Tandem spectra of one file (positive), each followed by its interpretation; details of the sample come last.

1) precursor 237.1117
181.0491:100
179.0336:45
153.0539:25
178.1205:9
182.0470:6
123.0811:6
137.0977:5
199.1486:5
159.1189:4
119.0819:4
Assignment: Ion formula probably C13H17O4+. The call may need more than this one scan. RT = 5.6 min.
Peaks:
123.0811 = C8H11O+ (loss of C5H6O3)
153.0539 = C8H9O3+ (loss of C5H8O)
179.0336 = C9H7O4+ (loss of C4H10)
181.0491 = C9H9O4+ (loss of C4H8)
Structure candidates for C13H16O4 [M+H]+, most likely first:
CC(C)=CCc1c(O)c(C)c(O)c(C=O)c1O (in silico), p=0.14
2,4-dihydroxy-6-methoxy-3-(3-methylbut-2-enyl)benzaldehyde, COc1cc(O)c(CC=C(C)C)c(O)c1C=O, p=0.03
something else, p=0.83

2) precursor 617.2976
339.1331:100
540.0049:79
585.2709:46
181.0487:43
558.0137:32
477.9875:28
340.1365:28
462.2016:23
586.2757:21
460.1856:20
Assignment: Ion formula probably C34H41N4O7+. RT = 5.6 min.
Peaks:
181.0487 = C9H9O4+
339.1331 = C19H19N2O4+
460.1856 = C26H26N3O5+ (loss of C8H15NO2)
462.2016 = C26H28N3O5+ (loss of C8H13NO2)
585.2709 = C33H37N4O6+ (loss of CH4O)

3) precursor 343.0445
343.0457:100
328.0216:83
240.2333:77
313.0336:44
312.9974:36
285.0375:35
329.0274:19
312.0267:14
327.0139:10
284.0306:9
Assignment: Tentatively COc1cc2c(=O)oc3c4c(cc5c(=O)oc(c1OC)c2c35)OCO4 (C17H10O8, [M+H]+). RT = 5.7 min.
Peaks:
284.0306 = C15H8O6+•
285.0375 = C15H9O6+ (loss of C2H2O2)
313.0336 = C16H9O7+ (loss of CH2O)
343.0457 = precursor
Structure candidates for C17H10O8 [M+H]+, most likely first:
COc1cc2c(=O)oc3c4c(cc5c(=O)oc(c1OC)c2c35)OCO4, p=0.50
something else, p=0.50

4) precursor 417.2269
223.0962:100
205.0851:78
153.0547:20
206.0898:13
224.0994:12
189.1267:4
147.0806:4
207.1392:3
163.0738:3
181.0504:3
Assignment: Ion formula probably C24H33O6+. RT = 5.8 min.
Peaks:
153.0547 = C8H9O3+
205.0851 = C12H13O3+
223.0962 = C12H15O4+ (loss of C12H18O2)

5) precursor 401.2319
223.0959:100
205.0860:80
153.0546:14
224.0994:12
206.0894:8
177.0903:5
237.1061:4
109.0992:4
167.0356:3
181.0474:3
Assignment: Ion formula probably C24H33O5+. RT = 5.9 min.
Peaks:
153.0546 = C8H9O3+
177.0903 = C11H13O2+
205.0860 = C12H13O3+ (loss of C12H20O2)
223.0959 = C12H15O4+ (loss of C12H18O)

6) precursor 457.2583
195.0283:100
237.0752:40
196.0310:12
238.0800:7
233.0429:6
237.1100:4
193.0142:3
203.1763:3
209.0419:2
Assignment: Ion formula probably C27H37O6+. RT = 6.0 min.
Peaks:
195.0283 = C9H7O5+
237.0752 = C12H13O5+

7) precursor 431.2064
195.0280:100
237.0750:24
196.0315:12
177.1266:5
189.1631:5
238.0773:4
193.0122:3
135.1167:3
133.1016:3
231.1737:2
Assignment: Ion C24H31O7+, likely [M+H]+ of C24H30O7; structure open. RT = 6.0 min.
Peaks:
177.1266 = C12H17O+
189.1631 = C14H21+
195.0280 = C9H7O5+
237.0750 = C12H13O5+ (loss of C12H18O2)

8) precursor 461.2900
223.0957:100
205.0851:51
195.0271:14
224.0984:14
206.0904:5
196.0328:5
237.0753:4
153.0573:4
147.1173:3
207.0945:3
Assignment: Ion formula probably C27H41O6+. RT = 6.0 min.
Peaks:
205.0851 = C12H13O3+
223.0957 = C12H15O4+
237.0753 = C12H13O5+

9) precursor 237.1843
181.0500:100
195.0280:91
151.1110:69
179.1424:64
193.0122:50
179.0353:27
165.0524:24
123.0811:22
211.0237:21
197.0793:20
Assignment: Composition C15H25O2+; not identified further. Much of the strong signal is not assigned to this ion. RT = 6.1 min

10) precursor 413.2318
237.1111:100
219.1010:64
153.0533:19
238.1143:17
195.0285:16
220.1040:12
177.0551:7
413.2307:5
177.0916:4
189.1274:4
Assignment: Ion formula probably C25H33O5+. RT = 6.2 min.
Peaks:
177.0551 = C10H9O3+
177.0916 = C11H13O2+
195.0285 = C9H7O5+
219.1010 = C13H15O3+ (loss of C12H18O2)
237.1111 = C13H17O4+ (loss of C12H16O)
413.2307 = precursor

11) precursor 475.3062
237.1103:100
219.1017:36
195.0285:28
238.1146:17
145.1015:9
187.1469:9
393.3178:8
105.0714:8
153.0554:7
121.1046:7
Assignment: Low-mass fragments fit 145.1015 C11H13+. RT = 6.3 min

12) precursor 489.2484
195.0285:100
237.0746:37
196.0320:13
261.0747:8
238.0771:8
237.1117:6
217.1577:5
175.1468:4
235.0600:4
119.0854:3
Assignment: Ion formula probably C27H37O8+. RT = 6.3 min.
Peaks:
195.0285 = C9H7O5+
217.1577 = C15H21O+
237.0746 = C12H13O5+
237.1117 = C13H17O4+
261.0747 = C14H13O5+

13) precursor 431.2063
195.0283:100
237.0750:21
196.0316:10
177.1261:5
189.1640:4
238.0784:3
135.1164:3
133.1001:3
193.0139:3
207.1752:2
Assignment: Ion C24H31O7+, likely [M+H]+ of C24H30O7; structure open. RT = 6.4 min.
Peaks:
177.1261 = C12H17O+
195.0283 = C9H7O5+
237.0750 = C12H13O5+ (loss of C12H18O2)

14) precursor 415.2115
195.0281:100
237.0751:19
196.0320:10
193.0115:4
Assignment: Ion C24H31O6+, likely [M+H]+ of C24H30O6; structure open. Likely class: Prenol lipids. RT = 6.4 min.
Peaks:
195.0281 = C9H7O5+
237.0751 = C12H13O5+ (loss of C12H18O)
Structure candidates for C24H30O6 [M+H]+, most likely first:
CC(=O)Oc1c(OCC=C(C)CCC=C(C)C)c2c(OC(C)C)cccc2oc1=O, p=0.12
CC(=O)Oc1c(OC(C)C)c2ccc(OCC=C(C)CCC=C(C)C)cc2oc1=O, p=0.05
CC(=O)Oc1c(OCC=C(C)CCC=C(C)C)c2cccc(OC(C)C)c2oc1=O, p=0.05
CC(=O)Oc1c(OCC=C(C)CCC=C(C)C)c2ccc(OC(C)C)cc2oc1=O, p=0.05
something else, p=0.73

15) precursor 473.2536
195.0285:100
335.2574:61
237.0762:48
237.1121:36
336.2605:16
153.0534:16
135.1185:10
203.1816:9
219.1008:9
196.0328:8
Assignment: Ion formula probably C27H37O7+. RT = 6.4 min.
Peaks:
153.0534 = C8H9O3+
195.0285 = C9H7O5+
219.1008 = C13H15O3+
237.0762 = C12H13O5+
237.1121 = C13H17O4+

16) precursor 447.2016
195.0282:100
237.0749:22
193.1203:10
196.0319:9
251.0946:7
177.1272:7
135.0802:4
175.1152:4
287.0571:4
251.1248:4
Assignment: Ion formula probably C24H31O8+. RT = 6.5 min.
Peaks:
177.1272 = C12H17O+
195.0282 = C9H7O5+
237.0749 = C12H13O5+

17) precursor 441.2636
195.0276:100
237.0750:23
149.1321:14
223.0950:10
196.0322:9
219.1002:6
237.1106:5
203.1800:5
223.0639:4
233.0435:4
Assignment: Ion C27H37O5+, likely [M+H]+ of C27H36O5; structure open. RT = 6.6 min.
Peaks:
149.1321 = C11H17+
195.0276 = C9H7O5+
203.1800 = C15H23+
219.1002 = C13H15O3+
223.0950 = C12H15O4+
233.0435 = C12H9O5+
237.0750 = C12H13O5+
237.1106 = C13H17O4+
Structure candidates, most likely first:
CC(C)CC1c2c(O)c(C=O)c(O)c(C=O)c2OC23CCC1(C)C2C1C(CC3C)C1(C)C as [M+H]+, p=0.17
CCCC1c2c(O)c(C=O)c(O)c(C=O)c2OC2(C)CCC3C(C=C(C)CCC12)C3(C)C as [M+H]+, p=0.16
CC(C)CC(c1c(O)c(C=O)c(O)c(C=O)c1O)C1CCC(C)(O)C2C1CCC1C2C1(C)C as [M+H-H2O]+, p=0.06
C=C1CCC2C(C3C1CCC3(C)Cc1c(O)c(C=O)c(O)c(C(=O)CCC)c1O)C2(C)C as [M+H]+, p=0.03
something else, p=0.58

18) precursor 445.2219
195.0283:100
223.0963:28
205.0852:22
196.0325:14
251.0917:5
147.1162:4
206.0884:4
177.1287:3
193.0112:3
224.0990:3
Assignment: Ion formula probably C25H33O7+. RT = 6.6 min.
Peaks:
147.1162 = C11H15+
195.0283 = C9H7O5+
205.0852 = C12H13O3+
223.0963 = C12H15O4+
251.0917 = C13H15O5+ (loss of C12H18O2)

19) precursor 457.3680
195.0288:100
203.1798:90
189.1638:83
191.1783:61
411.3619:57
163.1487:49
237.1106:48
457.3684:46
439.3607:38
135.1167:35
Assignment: Composition C30H49O3+; not identified further. Likely class: Prenol lipids. RT = 6.7 min.
Peaks:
135.1167 = C10H15+
163.1487 = C12H19+
189.1638 = C14H21+
191.1783 = C14H23+
203.1798 = C15H23+
411.3619 = C29H47O+ (loss of CH2O2)
457.3684 = precursor
Structure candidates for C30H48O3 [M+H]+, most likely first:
Katonic acid, CC1(C(=O)O)CCC2(C)CCC3(C)C(=CCC4C5(C)CCC(O)C(C)(C)C5CCC43C)C2C1, p=0.07
Oleanolic acid, CC1(C)CCC2(C(=O)O)CCC3(C)C(=CCC4C5(C)CCC(O)C(C)(C)C5CCC43C)C2C1, p=0.03
Betulinic Acid, C=C(C)C1CCC2(C(=O)O)CCC3(C)C(CCC4C5(C)CCC(O)C(C)(C)C5CCC43C)C12, p=0.03
something else, p=0.87

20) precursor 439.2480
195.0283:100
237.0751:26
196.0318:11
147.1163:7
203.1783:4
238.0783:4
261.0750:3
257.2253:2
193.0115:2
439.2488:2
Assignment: Ion formula probably C27H35O5+. RT = 6.7 min.
Peaks:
147.1163 = C11H15+
195.0283 = C9H7O5+
237.0751 = C12H13O5+
439.2488 = precursor

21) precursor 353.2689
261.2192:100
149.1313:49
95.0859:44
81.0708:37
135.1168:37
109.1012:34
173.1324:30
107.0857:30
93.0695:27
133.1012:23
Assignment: Composition C21H37O4+; not identified further. Likely class: Fatty Acyls. RT = 6.8 min.
Peaks:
93.0695 = C7H9+
95.0859 = C7H11+
107.0857 = C8H11+
109.1012 = C8H13+
133.1012 = C10H13+
135.1168 = C10H15+
149.1313 = C11H17+
173.1324 = C13H17+ (loss of C8H20O4)

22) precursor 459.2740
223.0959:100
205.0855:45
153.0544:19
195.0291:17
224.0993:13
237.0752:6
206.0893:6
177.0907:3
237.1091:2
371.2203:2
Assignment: Ion formula probably C27H39O6+. RT = 6.8 min.
Peaks:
153.0544 = C8H9O3+
195.0291 = C9H7O5+
205.0855 = C12H13O3+
223.0959 = C12H15O4+
237.0752 = C12H13O5+

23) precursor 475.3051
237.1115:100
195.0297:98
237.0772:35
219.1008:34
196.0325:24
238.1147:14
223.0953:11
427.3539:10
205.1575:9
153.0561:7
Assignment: Ion formula probably C28H43O6+. RT = 6.9 min

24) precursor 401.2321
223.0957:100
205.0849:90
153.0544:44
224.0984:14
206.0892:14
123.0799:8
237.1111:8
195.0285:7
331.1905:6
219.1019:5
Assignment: Ion formula probably C24H33O5+. RT = 6.9 min.
Peaks:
123.0799 = C8H11O+
153.0544 = C8H9O3+
195.0285 = C9H7O5+
205.0849 = C12H13O3+ (loss of C12H20O2)
219.1019 = C13H15O3+ (loss of C11H18O2)
223.0957 = C12H15O4+ (loss of C12H18O)
237.1111 = C13H17O4+ (loss of C11H16O)
331.1905 = C20H27O4+ (loss of C4H6O)

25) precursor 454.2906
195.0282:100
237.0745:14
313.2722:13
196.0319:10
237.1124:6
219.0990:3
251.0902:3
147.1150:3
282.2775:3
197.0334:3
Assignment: Ion formula probably C21H45NO7P+. This scan alone may not settle the call. RT = 7.0 min

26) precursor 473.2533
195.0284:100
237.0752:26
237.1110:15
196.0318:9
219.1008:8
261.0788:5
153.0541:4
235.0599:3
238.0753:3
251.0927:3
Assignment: Ion C27H37O7+, likely [M+H]+ of C27H36O7; structure open. RT = 7.0 min.
Peaks:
195.0284 = C9H7O5+
219.1008 = C13H15O3+
237.0752 = C12H13O5+
237.1110 = C13H17O4+
Structure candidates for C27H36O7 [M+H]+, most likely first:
CC(=O)CCC1C(C2C(=O)CCC2C(CC(C)C)c2c(O)c(C=O)c(O)c(C=O)c2O)C1(C)C, p=0.21
CC(=O)CCC1C(C2C(=O)CCC2(C)C(c2c(O)c(C=O)c(O)c(C=O)c2O)C(C)C)C1(C)C, p=0.11
something else, p=0.68

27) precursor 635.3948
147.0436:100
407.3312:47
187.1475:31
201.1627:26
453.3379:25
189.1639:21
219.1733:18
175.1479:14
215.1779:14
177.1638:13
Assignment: Tentatively CC1(C)CCC2(C(=O)O)CCC3(C)C(=CCC4C5(C)CC(O)C(O)C(C)(COC(=O)C=Cc6ccc(O)cc6)C5CCC43C)C2C1 or a related isomer (C39H54O7, [M+H]+). RT = 7.0 min.
Peaks:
147.0436 = C9H7O2+
175.1479 = C13H19+
177.1638 = C13H21+
187.1475 = C14H19+
189.1639 = C14H21+
201.1627 = C15H21+
219.1733 = C15H23O+
407.3312 = C29H43O+
Structure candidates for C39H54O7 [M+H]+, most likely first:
3-O-Coumaroylarjunolic acid, CC1(C)CCC2(C(=O)O)CCC3(C)C(=CCC4C5(C)CC(O)C(OC(=O)C=Cc6ccc(O)cc6)C(C)(CO)C5CCC43C)C2C1, p=0.07
3-O-trans-p-coumaroyltormentic acid, CC1CCC2(C(=O)O)CCC3(C)C(=CCC4C5(C)CC(O)C(OC(=O)C=Cc6ccc(O)cc6)C(C)(C)C5CCC43C)C2C1(C)O, p=0.05
3-O-Coumaroylasiatic acid, CC1CCC2(C(=O)O)CCC3(C)C(=CCC4C5(C)CC(O)C(OC(=O)C=Cc6ccc(O)cc6)C(C)(CO)C5CCC43C)C2C1C, p=0.04
CC1(C)CCC2(C(=O)O)CCC3(C)C(=CCC4C5(C)CC(O)C(O)C(C)(COC(=O)C=Cc6ccc(O)cc6)C5CCC43C)C2C1, p=0.04
something else, p=0.80

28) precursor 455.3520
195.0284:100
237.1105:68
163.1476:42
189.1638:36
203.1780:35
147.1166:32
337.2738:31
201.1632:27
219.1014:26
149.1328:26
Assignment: Composition C30H47O3+; not identified further. RT = 7.1 min.
Peaks:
147.1166 = C11H15+
149.1328 = C11H17+
163.1476 = C12H19+
189.1638 = C14H21+
201.1632 = C15H21+
219.1014 = C13H15O3+
337.2738 = C21H37O3+ (loss of C9H10)
Structure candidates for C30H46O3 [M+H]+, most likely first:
Sanguisorbigenin, CC1=C(C)C2C3=CCC4C5(C)CCC(O)C(C)(C)C5CCC4(C)C3(C)CCC2(C(=O)O)CC1, p=0.14
3-Hydroxy-11-ursen-28,13-olide, CC1CCC23CCC4(C)C5(C)CCC6C(C)(C)C(O)CCC6(C)C5C=CC4(OC2=O)C3C1C, p=0.10
Betulonic acid, C=C(C)C1CCC2(C(=O)O)CCC3(C)C(CCC4C5(C)CCC(=O)C(C)(C)C5CCC43C)C12, p=0.05
oleanonic acid, CC1(C)CCC2(C(=O)O)CCC3(C)C(=CCC4C5(C)CCC(=O)C(C)(C)C5CCC43C)C2C1, p=0.03
something else, p=0.68

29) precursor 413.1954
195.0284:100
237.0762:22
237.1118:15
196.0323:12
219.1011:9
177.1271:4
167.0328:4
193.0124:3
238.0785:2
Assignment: Ion formula probably C24H29O6+. RT = 7.1 min.
Peaks:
177.1271 = C12H17O+
195.0284 = C9H7O5+
219.1011 = C13H15O3+ (loss of C11H14O3)
237.0762 = C12H13O5+ (loss of C12H16O)
237.1118 = C13H17O4+ (loss of C11H12O2)

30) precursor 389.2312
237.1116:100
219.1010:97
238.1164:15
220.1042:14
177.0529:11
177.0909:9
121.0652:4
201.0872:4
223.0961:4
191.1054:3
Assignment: Ion formula probably C23H33O5+. RT = 7.2 min.
Peaks:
121.0652 = C8H9O+
177.0909 = C11H13O2+
219.1010 = C13H15O3+ (loss of C10H18O2)
237.1116 = C13H17O4+ (loss of C10H16O)

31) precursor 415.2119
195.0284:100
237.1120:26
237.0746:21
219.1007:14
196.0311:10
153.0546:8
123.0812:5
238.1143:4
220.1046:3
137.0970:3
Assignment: Ion C24H31O6+, likely [M+H]+ of C24H30O6; structure open. RT = 7.2 min.
Peaks:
123.0812 = C8H11O+
153.0546 = C8H9O3+
195.0284 = C9H7O5+
219.1007 = C13H15O3+ (loss of C11H16O3)
237.0746 = C12H13O5+ (loss of C12H18O)
237.1120 = C13H17O4+ (loss of C11H14O2)
Structure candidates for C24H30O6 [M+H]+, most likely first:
CC(=O)Oc1c(OCC=C(C)CCC=C(C)C)c2c(OC(C)C)cccc2oc1=O, p=0.15
CC(=O)Oc1c(OCC=C(C)CCC=C(C)C)c2ccc(OC(C)C)cc2oc1=O, p=0.08
CC(=O)Oc1c(OC(C)C)c(=O)oc2cc(OCC=C(C)CCC=C(C)C)ccc12, p=0.07
CC(=O)Oc1cccc2oc(=O)c(OCC=C(C)CCC=C(C)C)c(OC(C)C)c12, p=0.05
CC(=O)Oc1c(OCC=C(C)CCC=C(C)C)c(=O)oc2cccc(OC(C)C)c12, p=0.03
something else, p=0.62

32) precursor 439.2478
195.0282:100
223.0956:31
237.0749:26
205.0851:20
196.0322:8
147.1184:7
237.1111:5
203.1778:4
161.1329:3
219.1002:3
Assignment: Ion formula probably C27H35O5+. RT = 7.2 min.
Peaks:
195.0282 = C9H7O5+
205.0851 = C12H13O3+
223.0956 = C12H15O4+
237.0749 = C12H13O5+
237.1111 = C13H17O4+

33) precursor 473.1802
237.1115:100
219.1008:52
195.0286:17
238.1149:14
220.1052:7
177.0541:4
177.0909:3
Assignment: Ion formula probably C25H29O9+. RT = 7.3 min.
Peaks:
195.0286 = C9H7O5+
219.1008 = C13H15O3+
237.1115 = C13H17O4+

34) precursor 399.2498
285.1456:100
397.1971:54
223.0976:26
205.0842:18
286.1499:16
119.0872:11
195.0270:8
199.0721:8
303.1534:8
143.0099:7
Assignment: Composition C18H40O7P+; not identified further. This scan alone may not settle the call. RT = 7.3 min

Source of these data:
Source given for the study: food metagenome
Mass spectrometer: maXis
Treatment: raw
Material: Red Guava
Method: dilution 1x
Extract: ethanol
Project: GFOP - Food - Plate16 fruit/veg
